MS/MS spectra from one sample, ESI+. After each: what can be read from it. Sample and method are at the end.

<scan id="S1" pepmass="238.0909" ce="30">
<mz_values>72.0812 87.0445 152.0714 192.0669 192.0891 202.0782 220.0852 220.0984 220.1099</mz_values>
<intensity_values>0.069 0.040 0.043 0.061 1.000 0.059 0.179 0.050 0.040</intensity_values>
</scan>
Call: Best ion formula, uncertain: C11H13N2O4+. The selected precursor is its M+1 isotope peak.

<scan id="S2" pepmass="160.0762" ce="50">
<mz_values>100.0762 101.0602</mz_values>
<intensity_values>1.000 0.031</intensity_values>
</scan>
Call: The ion is C10H10NO+.

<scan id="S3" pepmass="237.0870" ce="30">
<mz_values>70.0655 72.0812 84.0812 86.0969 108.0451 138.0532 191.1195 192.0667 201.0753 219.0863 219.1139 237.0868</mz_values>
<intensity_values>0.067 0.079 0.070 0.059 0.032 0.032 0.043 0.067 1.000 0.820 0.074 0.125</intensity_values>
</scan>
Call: Best ion formula, uncertain: C11H13N2O4+. A better scan would help confirm this. Much of the strong signal is not assigned to this ion.

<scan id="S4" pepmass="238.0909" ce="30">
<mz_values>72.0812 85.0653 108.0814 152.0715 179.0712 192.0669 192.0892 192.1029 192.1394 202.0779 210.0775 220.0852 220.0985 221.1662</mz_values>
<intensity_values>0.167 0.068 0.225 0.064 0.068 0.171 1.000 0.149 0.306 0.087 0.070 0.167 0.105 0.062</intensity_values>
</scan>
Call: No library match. No confident formula. Low-mass fragments fit 152.0715 C8H10NO2+, 108.0814 C7H10N+, 85.0653 C5H9O+, 72.0812 C4H10N+.

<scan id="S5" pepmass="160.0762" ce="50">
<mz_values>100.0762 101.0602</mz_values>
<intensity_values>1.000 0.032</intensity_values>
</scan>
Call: The ion is C10H10NO+.

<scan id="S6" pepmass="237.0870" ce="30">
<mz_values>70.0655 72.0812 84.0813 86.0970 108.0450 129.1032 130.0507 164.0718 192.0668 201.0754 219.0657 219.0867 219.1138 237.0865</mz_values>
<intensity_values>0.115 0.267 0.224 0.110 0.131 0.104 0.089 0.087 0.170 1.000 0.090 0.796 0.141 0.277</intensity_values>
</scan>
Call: Best ion formula, uncertain: C11H13N2O4+. A better scan would help confirm this.

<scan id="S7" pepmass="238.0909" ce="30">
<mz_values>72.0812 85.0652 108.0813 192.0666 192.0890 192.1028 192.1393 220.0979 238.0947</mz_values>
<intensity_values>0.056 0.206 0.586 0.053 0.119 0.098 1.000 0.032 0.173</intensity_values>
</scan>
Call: Best ion formula, uncertain: C11H13N2O4+. The selected precursor is its M+1 isotope peak.

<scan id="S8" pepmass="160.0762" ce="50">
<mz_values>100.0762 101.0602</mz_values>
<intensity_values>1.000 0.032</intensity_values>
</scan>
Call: The ion is C10H10NO+.

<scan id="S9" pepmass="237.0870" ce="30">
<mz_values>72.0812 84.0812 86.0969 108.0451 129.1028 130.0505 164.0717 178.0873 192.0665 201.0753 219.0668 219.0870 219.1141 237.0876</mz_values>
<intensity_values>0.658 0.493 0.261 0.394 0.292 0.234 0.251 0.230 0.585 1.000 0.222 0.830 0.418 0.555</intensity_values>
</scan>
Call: Best ion formula, uncertain: C11H13N2O4+. A better scan would help confirm this.

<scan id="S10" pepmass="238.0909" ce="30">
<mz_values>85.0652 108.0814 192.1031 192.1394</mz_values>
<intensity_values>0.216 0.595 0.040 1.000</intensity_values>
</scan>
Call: Best ion formula, uncertain: C11H13N2O4+. The selected precursor is its M+1 isotope peak.

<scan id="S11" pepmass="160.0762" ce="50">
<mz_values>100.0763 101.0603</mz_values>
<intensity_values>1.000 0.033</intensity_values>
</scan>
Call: The ion is C10H10NO+.

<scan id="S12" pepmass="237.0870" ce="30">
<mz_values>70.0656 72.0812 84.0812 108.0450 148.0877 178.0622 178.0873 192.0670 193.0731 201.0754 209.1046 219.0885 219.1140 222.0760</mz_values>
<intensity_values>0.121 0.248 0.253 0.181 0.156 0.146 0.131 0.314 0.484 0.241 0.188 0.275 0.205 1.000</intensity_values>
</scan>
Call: Best ion formula, uncertain: C11H13N2O4+. A better scan would help confirm this.

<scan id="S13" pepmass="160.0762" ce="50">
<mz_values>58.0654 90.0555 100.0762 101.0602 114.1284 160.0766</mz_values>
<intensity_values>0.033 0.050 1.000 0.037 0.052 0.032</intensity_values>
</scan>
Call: The ion is C10H10NO+.

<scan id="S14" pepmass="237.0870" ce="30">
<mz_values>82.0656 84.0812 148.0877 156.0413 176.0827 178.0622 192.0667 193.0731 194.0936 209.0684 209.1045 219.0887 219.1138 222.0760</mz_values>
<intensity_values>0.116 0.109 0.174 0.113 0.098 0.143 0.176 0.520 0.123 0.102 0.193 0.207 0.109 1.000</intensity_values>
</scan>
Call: Best ion formula, uncertain: C11H13N2O4+. A better scan would help confirm this.

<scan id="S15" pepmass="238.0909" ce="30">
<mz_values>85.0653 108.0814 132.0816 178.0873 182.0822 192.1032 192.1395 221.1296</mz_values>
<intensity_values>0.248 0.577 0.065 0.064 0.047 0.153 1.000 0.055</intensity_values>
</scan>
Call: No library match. No confident formula. Low-mass fragments fit 132.0816 C9H10N+, 108.0814 C7H10N+, 85.0653 C5H9O+.

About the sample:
Acquired on: Thermo Orbitrap Exploris 480
Preparation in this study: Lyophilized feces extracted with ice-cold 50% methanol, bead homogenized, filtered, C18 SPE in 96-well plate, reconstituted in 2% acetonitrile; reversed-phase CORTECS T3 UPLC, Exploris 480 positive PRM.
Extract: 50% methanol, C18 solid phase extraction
Material: feces
Clinical group: ME/CFS patient
This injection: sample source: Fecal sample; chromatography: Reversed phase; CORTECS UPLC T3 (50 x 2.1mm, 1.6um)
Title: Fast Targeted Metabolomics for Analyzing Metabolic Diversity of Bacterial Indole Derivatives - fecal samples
